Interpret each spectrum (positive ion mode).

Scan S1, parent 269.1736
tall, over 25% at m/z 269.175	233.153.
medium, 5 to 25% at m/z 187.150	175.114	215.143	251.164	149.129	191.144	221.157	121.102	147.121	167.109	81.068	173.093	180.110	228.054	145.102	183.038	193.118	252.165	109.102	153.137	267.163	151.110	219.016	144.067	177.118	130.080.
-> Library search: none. No confident formula. Precursor loses H2O to 251.164, 2 H2O to 233.153. Observed at 39 s.

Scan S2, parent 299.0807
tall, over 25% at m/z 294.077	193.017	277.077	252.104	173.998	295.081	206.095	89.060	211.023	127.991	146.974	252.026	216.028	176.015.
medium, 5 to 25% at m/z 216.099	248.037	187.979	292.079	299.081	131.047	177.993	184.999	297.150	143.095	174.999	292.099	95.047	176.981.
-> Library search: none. No confident formula. By mass alone: 89.060 C4H9O2+. Possible markers: 89.060 (polyethylene glycol unit). Observed at 58 s.

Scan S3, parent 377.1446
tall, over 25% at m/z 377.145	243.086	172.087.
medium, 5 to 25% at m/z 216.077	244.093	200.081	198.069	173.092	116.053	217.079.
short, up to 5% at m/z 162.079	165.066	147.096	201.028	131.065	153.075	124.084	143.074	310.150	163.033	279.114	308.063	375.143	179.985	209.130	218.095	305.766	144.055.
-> Tentatively Riboflavin, Cc1cc2nc3c(=O)[nH]c(=O)nc-3n(CC(O)C(O)C(O)CO)c2cc1C (C17H20N4O6, [M+H]+). Likely class: Pteridines and derivatives. Observed at 50 s.
Fragment ions: m/z 144.055 C8H6N3+; m/z 153.075 C5H13O5+; m/z 165.066 C8H9N2O2+; m/z 172.087 C10H10N3+; m/z 200.081 C11H10N3O+; m/z 216.077 C11H10N3O2+; m/z 218.095 C16H12N+; m/z 244.093 C9H14N3O5+
Structure candidates for C17H20N4O6 [M+H]+, most likely first: Riboflavin, Cc1cc2nc3c(=O)[nH]c(=O)nc-3n(CC(O)C(O)C(O)CO)c2cc1C (58%); Cc1ccc2c(nc3c(=O)[nH]c(=O)nc-3n2CC(O)C(O)C(O)CO)c1C (6%); other (36%)

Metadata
Species: Homo sapiens
Acquired on: maXis
Run details: extract: 90% ethanol; material: feces (swab extract); method: RP C18 LC-MS/MS positive, maXis qTOF
Dataset: AMG 500 antibiotics 09222016
Tags: Fecal, American Gut, antibiotic
